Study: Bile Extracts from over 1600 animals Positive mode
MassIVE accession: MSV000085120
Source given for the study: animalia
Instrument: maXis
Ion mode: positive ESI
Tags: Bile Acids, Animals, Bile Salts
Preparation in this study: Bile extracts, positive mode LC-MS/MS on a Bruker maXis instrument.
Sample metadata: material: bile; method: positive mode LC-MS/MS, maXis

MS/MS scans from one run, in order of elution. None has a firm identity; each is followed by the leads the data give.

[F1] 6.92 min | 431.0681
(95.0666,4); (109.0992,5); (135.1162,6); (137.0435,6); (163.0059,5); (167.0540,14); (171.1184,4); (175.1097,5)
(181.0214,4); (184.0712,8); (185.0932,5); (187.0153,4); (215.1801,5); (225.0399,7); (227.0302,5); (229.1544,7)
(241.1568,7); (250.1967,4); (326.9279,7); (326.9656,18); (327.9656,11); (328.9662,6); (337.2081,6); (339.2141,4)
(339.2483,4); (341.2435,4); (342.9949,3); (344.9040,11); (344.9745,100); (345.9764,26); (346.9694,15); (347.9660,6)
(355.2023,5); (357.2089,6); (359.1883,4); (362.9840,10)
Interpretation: Reads as inorganic or metal-containing ion. (p = 0.80)

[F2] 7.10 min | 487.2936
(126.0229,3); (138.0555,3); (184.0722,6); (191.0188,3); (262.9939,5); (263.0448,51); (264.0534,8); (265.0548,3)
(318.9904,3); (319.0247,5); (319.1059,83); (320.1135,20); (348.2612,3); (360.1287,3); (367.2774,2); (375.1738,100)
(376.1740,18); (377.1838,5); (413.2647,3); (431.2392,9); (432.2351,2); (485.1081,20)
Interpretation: [M+H]+ of C29H43O4P; best candidate, uncertain: CC(C)(C)c1cc2c(c(C(C)(C)C)c1)OP(=O)(O)Oc1c(cc(C(C)(C)C)cc1C(C)(C)C)C2. Likely class: Organic phosphoric acids and derivatives. (p = 0.58).
Assigned peaks: 263.0448: C13H12O4P+; 319.1059: C17H20O4P+ (C12H24 lost); 375.1738: C21H28O4P+ (C8H16 lost); 377.1838: C21H30O4P+ (C8H14 lost)
Structure candidates for C29H43O4P [M+H]+, most likely first: 0.58 CC(C)(C)c1cc2c(c(C(C)(C)C)c1)OP(=O)(O)Oc1c(cc(C(C)(C)C)cc1C(C)(C)C)C2; 0.42 other

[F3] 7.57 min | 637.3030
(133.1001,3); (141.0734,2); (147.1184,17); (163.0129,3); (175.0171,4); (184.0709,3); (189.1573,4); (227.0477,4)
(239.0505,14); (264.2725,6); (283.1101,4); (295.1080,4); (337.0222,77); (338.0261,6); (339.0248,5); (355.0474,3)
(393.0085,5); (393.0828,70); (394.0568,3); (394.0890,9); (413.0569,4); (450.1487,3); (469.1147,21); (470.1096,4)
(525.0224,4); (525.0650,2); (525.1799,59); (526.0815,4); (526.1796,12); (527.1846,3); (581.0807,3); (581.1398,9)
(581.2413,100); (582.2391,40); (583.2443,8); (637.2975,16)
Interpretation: Tentative composition C33H51O8P2+. (p = 0.58).
Assigned peaks: 393.0828: C15H23O8P2+; 413.0569: C17H19O8P2+; 469.1147: C21H27O8P2+ (C12H24 lost); 525.1799: C25H35O8P2+ (C8H16 lost); 581.2413: C29H43O8P2+ (C4H8 lost); 637.2975: C33H51O8P2+ precursor
Structure candidates for C33H50O8P2 [M+H]+, most likely first: 0.47 CC(C)(C)c1ccc(OP2(=O)OCC3(CO2)COP(=O)(Oc2ccc(C(C)(C)C)cc2C(C)(C)C)OC3)c(C(C)(C)C)c1; 0.53 other

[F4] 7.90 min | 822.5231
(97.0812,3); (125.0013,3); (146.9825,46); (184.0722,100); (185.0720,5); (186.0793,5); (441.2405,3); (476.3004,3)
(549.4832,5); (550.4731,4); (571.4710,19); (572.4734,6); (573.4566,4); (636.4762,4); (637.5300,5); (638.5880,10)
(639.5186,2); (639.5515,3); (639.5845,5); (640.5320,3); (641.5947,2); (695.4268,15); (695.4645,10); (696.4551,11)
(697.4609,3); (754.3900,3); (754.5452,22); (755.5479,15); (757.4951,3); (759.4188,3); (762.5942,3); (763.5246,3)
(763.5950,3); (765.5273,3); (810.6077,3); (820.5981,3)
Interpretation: Tentative composition C45H77NO10P+. (p = 0.59).
Assigned peaks: 146.9825: C4H4O4P+; 184.0722: C5H15NO4P+; 571.4710: C37H63O4+; 638.5880: C43H76NO2+ (C2HO8P lost); 695.4268: C38H64O9P+ (C7H13NO lost); 695.4645: C39H68O8P+ (C6H9NO2 lost); 696.4551: C38H67NO8P+ (C7H10O2 lost)

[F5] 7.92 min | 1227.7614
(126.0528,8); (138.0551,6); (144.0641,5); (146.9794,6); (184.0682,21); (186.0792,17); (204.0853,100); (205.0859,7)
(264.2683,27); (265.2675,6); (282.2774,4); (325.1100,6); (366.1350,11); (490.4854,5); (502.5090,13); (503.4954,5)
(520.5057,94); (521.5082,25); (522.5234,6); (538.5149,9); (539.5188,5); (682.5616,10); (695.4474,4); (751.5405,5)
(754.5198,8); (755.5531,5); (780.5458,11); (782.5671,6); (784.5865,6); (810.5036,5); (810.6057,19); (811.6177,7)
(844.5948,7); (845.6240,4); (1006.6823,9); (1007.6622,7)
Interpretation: Tentatively CCCCCCCCCCCCCC=CC(O)C(COC1OC(CO)C(OC2OC(COC3OC(CO)C(O)C(O)C3NC(C)=O)C(O)C(OC3OC(CO)C(O)C(O)C3O)C2O)C(O)C1O)NC(=O)CCCCCCCCCCCCCCC or a related isomer (C60H110N2O23, [M+H]+). A better scan would help confirm this. (p = 0.52).
Assigned peaks: 138.0551: C7H8NO2+; 144.0641: C6H10NO3+; 204.0853: C8H14NO5+; 264.2683: C18H34N+; 282.2774: C18H36NO+; 366.1350: C21H20NO5+; 503.4954: C33H63N2O+; 755.5531: C39H79O13+; 780.5458: C40H78NO13+; 782.5671: C40H80NO13+; 784.5865: C44H82NO10+; 810.5036: C36H76NO18+; 810.6057: C46H84NO10+; 844.5948: C42H86NO15+; 1006.6823: C49H100NO19+

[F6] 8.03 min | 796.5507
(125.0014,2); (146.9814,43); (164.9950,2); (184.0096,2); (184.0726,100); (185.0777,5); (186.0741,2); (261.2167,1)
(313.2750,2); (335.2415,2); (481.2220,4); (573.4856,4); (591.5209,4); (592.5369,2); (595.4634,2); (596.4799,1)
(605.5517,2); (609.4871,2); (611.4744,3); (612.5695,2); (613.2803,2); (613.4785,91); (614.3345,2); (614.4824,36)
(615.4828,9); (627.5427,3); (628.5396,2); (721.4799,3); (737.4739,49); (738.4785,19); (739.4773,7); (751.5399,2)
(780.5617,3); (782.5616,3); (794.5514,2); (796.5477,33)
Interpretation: Tentative composition C42H80NNaO9P+. (p = 0.64).
Assigned peaks: 146.9814: C2H5NaO4P+; 737.4739: C39H71NaO9P+ (C3H9N lost); 796.5477: C42H80NNaO9P+ precursor

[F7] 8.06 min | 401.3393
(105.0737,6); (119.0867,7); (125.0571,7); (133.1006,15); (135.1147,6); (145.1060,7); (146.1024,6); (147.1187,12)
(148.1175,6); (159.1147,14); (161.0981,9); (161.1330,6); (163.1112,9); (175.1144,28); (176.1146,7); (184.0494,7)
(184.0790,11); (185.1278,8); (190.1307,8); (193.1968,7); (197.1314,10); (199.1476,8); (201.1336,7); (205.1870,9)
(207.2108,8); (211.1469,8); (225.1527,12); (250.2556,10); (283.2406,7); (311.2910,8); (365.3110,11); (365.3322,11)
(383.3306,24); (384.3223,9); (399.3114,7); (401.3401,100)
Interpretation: Composition C27H45O2+; not identified further.

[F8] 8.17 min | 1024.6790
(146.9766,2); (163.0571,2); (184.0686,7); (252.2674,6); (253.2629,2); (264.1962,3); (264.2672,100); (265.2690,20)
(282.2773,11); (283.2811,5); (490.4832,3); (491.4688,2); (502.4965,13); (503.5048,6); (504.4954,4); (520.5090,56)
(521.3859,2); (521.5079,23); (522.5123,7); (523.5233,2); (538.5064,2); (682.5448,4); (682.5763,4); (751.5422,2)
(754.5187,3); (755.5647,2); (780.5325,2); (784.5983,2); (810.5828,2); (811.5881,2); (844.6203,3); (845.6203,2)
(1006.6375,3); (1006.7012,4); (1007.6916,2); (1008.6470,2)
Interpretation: Ion C52H98NO18+, likely [M+H]+ of C52H97NO18; structure open. (p = 0.94).
Assigned peaks: 252.2674: C17H34N+; 264.2672: C18H34N+; 282.2773: C18H36NO+; 502.4965: C34H64NO+
Structure candidates for C52H97NO18 [M+H]+, most likely first: 0.30 CCCCCCCCCCCCCC=CC(O)C(COC1OC(CO)C(OC2OC(CO)C(OC3OC(CO)C(O)C(O)C3O)C(O)C2O)C(O)C1O)NC(=O)CCCCCCCCCCCCCCC; 0.16 iGb3Cer d18:1/16:0, CCCCCCCCCCCCCC=CC(O)C(COC1OC(CO)C(OC2OC(CO)C(O)C(OC3OC(CO)C(O)C(O)C3O)C2O)C(O)C1O)NC(=O)CCCCCCCCCCCCCCC; 0.07 CCCCCCCCCCCCCC=CC(O)C(COC1OC(COC2OC(COC3OC(CO)C(O)C(O)C3O)C(O)C(O)C2O)C(O)C(O)C1O)NC(=O)CCCCCCCCCCCCCCC; 0.47 other
